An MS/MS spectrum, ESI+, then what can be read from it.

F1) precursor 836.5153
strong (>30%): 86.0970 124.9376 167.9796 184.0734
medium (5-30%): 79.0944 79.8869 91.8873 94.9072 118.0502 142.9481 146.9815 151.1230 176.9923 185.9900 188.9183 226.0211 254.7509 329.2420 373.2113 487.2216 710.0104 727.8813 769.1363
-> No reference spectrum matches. Formula: undetermined. By mass alone: 151.1230 C9H15N2+, 118.0502 C4H8NO3+, 86.0970 C5H12N+. Eluted at 8.2 min.

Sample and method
Mass spectrometer: Q Exactive
Study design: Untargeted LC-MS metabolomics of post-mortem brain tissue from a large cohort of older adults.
Run type: blank
Data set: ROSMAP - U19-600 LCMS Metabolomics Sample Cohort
Keywords: brain
